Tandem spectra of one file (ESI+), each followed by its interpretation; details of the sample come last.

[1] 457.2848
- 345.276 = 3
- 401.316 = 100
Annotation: Tentative composition C28H42O3P+. A better scan would help confirm this. Some main peaks are unassigned, so the spectrum may be mixed. Observed at 2621 s.

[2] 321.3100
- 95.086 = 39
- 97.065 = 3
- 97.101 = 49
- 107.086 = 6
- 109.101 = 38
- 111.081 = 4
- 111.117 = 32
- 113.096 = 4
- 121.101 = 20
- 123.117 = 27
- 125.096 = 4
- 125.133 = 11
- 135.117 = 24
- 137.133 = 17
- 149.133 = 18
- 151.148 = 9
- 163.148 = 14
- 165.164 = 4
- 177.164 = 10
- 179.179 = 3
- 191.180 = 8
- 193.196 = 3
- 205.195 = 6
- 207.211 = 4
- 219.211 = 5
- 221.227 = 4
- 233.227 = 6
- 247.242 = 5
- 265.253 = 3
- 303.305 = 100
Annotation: Low-mass fragments fit 121.101 C9H13+, 111.117 C8H15+, 109.101 C8H13+, 107.086 C8H11+, 97.101 C7H13+, 95.086 C7H11+. No confident formula. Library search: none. Observed at 2632 s.

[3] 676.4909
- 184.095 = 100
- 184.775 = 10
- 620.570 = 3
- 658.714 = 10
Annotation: Tentative composition C36H71NO8P+. A better scan would help confirm this. Observed at 2607 s.

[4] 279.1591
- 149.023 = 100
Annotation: [M+H]+ of C16H22O4; a weak lead is Dibutyl phthalate, CCCCOC(=O)c1ccccc1C(=O)OCCCC or something close to it. Likely class: Benzene and substituted derivatives. Observed at 2595 s.
Chance of each structure for C16H22O4 [M+H]+: Dibutyl phthalate, CCCCOC(=O)c1ccccc1C(=O)OCCCC: 0.52; Diisobutyl phthalate, CC(C)COC(=O)c1ccccc1C(=O)OCC(C)C: 0.07; MEHP, CCCCC(CC)COC(=O)c1ccccc1C(=O)O: 0.05; not listed: 0.36
Fragment ions: 149.023 C8H5O3+

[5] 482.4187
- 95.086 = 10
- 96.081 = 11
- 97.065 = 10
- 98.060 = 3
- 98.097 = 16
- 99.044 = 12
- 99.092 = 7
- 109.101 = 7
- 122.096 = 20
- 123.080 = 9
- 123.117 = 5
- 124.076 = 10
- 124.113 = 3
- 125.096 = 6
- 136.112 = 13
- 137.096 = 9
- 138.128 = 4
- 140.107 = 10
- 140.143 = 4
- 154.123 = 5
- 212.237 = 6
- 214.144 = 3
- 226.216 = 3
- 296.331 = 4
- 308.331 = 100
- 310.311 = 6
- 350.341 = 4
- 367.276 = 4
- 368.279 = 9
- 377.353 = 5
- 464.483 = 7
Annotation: Ranked ion formulas (unconfirmed): C29H56NO4+, score 0.62. Assuming C29H56NO4+: assigned ions: 368.279 C21H38NO4+, 310.311 C20H40NO+, 308.331 C21H42N+, 212.237 C14H30N+, 154.123 C9H16NO+, 140.143 C9H18N+, 140.107 C8H14NO+, 137.096 C9H13O+, 136.112 C9H14N+, 125.096 C8H13O+, 124.076 C7H10NO+, 123.117 C9H15+, 123.080 C8H11O+, 122.096 C8H12N+, 109.101 C8H13+, 99.044 C5H7O2+, 98.097 C6H12N+, 97.065 C6H9O+, 96.081 C6H10N+, 95.086 C7H11+. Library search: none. Observed at 2628 s.

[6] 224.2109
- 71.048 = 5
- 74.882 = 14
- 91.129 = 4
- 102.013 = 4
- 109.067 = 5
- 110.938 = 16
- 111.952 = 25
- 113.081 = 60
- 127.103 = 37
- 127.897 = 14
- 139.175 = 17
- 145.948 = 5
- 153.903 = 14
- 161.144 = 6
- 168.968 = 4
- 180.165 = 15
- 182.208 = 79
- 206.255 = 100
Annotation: Tentative composition C13H26N3+. A better scan would help confirm this. Some main peaks are unassigned, so the spectrum may be mixed. Observed at 2634 s.

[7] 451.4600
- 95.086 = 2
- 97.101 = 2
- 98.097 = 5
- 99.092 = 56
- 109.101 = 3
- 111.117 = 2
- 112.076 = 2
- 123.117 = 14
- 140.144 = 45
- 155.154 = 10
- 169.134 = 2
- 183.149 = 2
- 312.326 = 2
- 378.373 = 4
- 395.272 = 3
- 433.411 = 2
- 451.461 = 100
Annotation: Tentative composition C29H59N2O+. Observed at 2629 s.
Chance of each structure for C29H58N2O [M+H]+: CCCCCCCCCCCCCCCCCCCC(=O)NC1CC(C)(C)NC(C)(C)C1 (in silico): 0.16; not listed: 0.84
Fragment ions: 451.461 precursor; 378.373 C25H48NO+; 183.149 C10H19N2O+; 169.134 C9H17N2O+; 155.154 C9H19N2+; 140.144 C9H18N+; 123.117 C9H15+; 112.076 C6H10NO+; 111.117 C8H15+; 109.101 C8H13+; 99.092 C5H11N2+; 98.097 C6H12N+; 97.101 C7H13+

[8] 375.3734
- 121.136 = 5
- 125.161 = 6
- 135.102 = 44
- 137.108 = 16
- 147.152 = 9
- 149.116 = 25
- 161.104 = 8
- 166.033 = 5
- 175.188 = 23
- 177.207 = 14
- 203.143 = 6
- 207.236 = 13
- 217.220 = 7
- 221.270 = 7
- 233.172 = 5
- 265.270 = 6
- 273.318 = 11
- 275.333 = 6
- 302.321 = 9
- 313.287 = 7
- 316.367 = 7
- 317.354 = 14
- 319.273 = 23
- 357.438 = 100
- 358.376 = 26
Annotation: Low-mass fragments fit 149.116 C7H17O3+, 137.108 C8H13N2+, 135.102 C6H15O3+. No confident formula. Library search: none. Observed at 2600 s.

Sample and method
Organism: Homo sapiens
Instrument: LTQ Orbitrap Velos
Preparation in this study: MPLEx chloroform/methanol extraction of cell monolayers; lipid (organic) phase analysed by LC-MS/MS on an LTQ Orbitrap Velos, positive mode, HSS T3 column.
Sample metadata: method: lipidomics LC-MS/MS positive mode, HSS T3 column, LTQ Orbitrap Velos; time: 12 h; treatment: icMERS-CoV infection; material: primary human airway epithelial cells
Project: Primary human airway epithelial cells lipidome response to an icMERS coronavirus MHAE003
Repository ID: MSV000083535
